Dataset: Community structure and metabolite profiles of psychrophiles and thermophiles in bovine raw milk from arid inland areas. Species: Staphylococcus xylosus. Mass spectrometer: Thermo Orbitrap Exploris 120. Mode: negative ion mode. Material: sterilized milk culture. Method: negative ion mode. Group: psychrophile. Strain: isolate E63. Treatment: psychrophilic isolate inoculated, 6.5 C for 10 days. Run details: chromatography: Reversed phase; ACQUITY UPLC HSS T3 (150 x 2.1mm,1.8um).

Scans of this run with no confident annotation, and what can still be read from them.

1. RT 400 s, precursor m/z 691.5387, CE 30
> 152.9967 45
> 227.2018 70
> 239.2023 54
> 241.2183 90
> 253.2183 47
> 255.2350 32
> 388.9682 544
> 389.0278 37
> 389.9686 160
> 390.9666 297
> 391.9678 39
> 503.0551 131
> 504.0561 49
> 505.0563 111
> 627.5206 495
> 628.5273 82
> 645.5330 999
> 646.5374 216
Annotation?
Reads as inorganic or metal-containing ion. The spectrum may be mixed.

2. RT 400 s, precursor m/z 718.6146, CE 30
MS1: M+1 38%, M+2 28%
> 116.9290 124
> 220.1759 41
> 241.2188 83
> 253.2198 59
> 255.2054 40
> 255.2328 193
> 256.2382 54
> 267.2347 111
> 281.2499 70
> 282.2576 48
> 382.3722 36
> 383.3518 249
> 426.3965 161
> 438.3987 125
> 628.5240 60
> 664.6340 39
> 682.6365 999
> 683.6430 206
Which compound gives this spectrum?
Likely formula C42H85NO5 ([M+Cl]-, ion C42H85ClNO5-).
Assigned peaks: 241.2188 C15H29O2- | 255.2328 C16H31O2- | 267.2347 C17H31O2- | 281.2499 C18H33O2- | 426.3965 C26H52NO3- | 682.6365 C42H84NO5-

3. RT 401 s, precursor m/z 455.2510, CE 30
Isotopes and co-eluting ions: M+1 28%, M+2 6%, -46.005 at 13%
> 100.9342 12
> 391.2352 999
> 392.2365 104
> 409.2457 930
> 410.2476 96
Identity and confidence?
Precursor loses CH2O2 to 409.2457, CH2O2 + H2O to 391.2352. Ranked ion formulas (unconfirmed): C20H39O11- 0.85. Assuming C20H39O11-: peaks explained: 409.2457 C19H37O9-, 391.2352 C19H35O8-. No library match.

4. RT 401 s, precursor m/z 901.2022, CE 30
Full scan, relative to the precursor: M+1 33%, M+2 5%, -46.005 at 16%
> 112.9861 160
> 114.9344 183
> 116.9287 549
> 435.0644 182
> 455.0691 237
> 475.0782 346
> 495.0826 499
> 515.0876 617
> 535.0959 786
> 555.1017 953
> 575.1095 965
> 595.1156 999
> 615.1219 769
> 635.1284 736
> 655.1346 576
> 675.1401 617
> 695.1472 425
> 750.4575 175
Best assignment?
No formula scored well. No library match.

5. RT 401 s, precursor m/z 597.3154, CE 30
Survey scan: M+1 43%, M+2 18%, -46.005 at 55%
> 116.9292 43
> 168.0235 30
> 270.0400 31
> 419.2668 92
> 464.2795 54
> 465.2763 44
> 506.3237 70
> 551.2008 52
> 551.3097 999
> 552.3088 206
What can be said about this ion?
Precursor loses CH2O2 to 551.3097. Ranked ion formulas (unconfirmed): C28H45N4O10- 0.23. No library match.

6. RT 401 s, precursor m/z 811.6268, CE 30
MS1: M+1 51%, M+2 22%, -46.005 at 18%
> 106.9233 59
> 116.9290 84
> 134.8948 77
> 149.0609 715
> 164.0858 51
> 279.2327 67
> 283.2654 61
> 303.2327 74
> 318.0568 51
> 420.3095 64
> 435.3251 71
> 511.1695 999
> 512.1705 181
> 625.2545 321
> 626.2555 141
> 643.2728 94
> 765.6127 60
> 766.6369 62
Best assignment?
Tentative composition C54H83O5-. Much of the strong signal is not assigned to this ion.

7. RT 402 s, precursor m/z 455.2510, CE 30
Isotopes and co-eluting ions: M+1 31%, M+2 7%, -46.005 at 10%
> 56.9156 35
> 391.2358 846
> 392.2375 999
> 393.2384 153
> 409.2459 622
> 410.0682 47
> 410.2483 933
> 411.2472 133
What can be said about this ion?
Precursor loses CH2O2 to 409.2459, CH2O2 + H2O to 391.2358. No formula scored well. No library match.

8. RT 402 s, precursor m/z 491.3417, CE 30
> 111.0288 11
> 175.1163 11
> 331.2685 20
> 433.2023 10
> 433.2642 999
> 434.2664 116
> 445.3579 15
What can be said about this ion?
Ranked ion formulas (unconfirmed): C27H47N4O2S- 0.44. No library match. The spectrum may be mixed.

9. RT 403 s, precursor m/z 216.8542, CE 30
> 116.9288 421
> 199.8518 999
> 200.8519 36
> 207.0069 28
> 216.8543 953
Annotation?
Reads as inorganic or metal-containing ion.

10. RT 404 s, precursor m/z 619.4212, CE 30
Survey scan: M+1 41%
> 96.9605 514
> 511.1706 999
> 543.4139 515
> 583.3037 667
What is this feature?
Tentative composition C36H59O8-. A better scan would help confirm this.

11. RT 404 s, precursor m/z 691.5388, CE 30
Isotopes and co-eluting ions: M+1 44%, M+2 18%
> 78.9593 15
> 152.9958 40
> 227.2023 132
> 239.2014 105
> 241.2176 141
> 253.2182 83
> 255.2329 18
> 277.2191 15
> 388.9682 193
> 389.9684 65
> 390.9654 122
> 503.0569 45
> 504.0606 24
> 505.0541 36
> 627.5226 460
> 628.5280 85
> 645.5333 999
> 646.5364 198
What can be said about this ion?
Reads as inorganic or metal-containing ion.

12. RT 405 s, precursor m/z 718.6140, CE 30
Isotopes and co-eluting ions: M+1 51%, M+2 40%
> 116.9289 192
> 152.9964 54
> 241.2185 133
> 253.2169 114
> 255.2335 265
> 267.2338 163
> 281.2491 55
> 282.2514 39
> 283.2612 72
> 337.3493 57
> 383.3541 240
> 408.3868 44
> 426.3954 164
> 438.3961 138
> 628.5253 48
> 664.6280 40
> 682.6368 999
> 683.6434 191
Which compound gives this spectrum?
Likely formula C42H85NO5 ([M+Cl]-, ion C42H85ClNO5-).
Assigned peaks: 152.9964 C4H6ClO4- | 241.2185 C15H29O2- | 253.2169 C16H29O2- | 255.2335 C16H31O2- | 267.2338 C17H31O2- | 281.2491 C18H33O2- | 337.3493 C23H45O- | 383.3541 C24H47O3- | 426.3954 C26H52NO3- | 664.6280 C42H82NO4- | 682.6368 C42H84NO5-

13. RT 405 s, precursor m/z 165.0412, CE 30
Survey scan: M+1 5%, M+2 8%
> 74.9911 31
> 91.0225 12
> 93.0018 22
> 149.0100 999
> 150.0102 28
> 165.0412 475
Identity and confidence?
Ranked ion formulas (unconfirmed): C6H13OS2- 0.46. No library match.

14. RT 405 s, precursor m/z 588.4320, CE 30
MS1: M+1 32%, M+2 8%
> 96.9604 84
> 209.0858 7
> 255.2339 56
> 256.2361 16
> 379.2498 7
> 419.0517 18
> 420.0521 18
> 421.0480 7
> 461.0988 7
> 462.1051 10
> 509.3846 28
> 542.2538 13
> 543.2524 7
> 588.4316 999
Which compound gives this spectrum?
Tentative composition C32H62NO6S-. A better scan would help confirm this.
Assigned peaks: 96.9604 HO4S- | 209.0858 C8H17O4S- | 255.2339 C16H31O2- | 509.3846 C30H53O6- | 588.4316 C32H62NO6S- precursor

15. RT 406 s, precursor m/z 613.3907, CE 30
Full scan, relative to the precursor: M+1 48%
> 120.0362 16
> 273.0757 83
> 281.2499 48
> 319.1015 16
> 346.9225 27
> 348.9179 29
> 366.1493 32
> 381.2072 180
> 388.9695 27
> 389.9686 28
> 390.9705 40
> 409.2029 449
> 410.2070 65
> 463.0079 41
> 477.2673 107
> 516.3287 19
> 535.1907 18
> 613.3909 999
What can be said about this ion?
Ranked ion formulas (unconfirmed): C32H57N2O7S- 0.35. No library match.

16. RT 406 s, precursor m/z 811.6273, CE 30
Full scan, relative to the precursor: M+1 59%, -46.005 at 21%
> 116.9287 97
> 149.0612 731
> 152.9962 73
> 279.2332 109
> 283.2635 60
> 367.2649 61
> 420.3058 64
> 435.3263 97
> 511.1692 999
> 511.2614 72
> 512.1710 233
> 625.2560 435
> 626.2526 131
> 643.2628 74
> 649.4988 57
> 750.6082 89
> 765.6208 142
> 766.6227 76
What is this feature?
Tentative composition C54H83O5-. Much of the strong signal is not assigned to this ion.

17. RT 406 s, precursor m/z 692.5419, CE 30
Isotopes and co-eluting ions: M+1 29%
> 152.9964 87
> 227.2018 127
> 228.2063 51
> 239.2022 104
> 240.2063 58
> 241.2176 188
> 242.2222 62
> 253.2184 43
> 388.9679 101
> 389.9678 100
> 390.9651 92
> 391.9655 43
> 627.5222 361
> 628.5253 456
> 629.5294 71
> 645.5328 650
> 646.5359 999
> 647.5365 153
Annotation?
Reads as inorganic or metal-containing ion.

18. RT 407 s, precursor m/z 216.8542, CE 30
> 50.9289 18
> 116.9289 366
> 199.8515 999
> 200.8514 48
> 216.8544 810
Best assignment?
Reads as inorganic or metal-containing ion.

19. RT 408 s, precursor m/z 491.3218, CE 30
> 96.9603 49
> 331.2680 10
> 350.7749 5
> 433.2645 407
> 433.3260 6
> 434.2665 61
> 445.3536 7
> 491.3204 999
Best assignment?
Tentative composition C29H47O4S-. This ion alone may not settle the call. The spectrum may be mixed.

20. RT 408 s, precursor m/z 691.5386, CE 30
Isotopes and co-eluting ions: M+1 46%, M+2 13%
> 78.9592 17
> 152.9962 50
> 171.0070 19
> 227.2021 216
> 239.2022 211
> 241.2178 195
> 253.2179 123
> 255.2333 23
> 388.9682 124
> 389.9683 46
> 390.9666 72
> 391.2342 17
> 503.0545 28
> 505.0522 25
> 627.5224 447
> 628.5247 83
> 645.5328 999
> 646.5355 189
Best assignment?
Reads as inorganic or metal-containing ion.

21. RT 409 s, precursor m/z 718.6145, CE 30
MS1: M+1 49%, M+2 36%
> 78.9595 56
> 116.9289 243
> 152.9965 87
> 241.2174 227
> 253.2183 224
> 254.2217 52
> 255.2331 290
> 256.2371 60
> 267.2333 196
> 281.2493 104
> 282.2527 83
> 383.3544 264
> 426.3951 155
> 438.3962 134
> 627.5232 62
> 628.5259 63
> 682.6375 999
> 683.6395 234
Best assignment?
Likely formula C42H85NO5 ([M+Cl]-, ion C42H85ClNO5-).
Assigned peaks: 78.9595 CClO2- | 152.9965 C4H6ClO4- | 241.2174 C15H29O2- | 253.2183 C16H29O2- | 255.2331 C16H31O2- | 267.2333 C17H31O2- | 281.2493 C18H33O2- | 383.3544 C24H47O3- | 426.3951 C26H52NO3- | 682.6375 C42H84NO5-

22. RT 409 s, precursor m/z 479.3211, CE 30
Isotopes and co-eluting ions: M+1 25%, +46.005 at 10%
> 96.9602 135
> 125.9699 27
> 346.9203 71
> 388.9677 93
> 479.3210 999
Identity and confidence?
Likely formula C28H48O4S ([M-H]-, ion C28H47O4S-).

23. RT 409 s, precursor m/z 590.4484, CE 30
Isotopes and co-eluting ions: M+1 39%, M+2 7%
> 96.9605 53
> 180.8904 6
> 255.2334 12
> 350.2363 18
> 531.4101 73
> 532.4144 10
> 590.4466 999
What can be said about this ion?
Likely formula C32H65NO6S ([M-H]-, ion C32H64NO6S-). Class: Fatty Acyls.
Assigned peaks: 96.9605 HO4S- | 255.2334 C16H31O2- | 350.2363 C17H36NO4S- | 531.4101 C30H59O5S- | 590.4466 C32H64NO6S- precursor

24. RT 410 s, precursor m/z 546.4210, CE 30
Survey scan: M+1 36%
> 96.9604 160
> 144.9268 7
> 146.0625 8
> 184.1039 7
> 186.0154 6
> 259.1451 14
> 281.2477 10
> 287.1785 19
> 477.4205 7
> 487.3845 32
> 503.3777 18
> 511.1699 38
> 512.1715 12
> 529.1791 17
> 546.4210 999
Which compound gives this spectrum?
Ranked ion formulas (unconfirmed): C30H60NO5S- 0.23. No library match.

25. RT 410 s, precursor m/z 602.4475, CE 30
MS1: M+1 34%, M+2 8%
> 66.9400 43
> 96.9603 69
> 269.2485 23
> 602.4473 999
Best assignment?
Tentative composition C33H64NO6S-.
Assigned peaks: 96.9603 HO4S- | 269.2485 C17H33O2- | 602.4473 C33H64NO6S- precursor
Candidates for C33H65NO6S [M-H]-, with the chance of each: CCCCCCCCCCCC=CC(O)C(CS(=O)(=O)O)NC(=O)C(O)CCCCCCCCCCCCCCC (0.12) | CCCCCCCCCCCCCCCCC=CC(O)C(CS(=O)(=O)O)NC(=O)C(O)CCCCCCCCCC (0.03) | CCCCCCCCCCC=CC(O)C(CS(=O)(=O)O)NC(=O)C(O)CCCCCCCCCCCCCCCC (0.03) | something else (0.82)
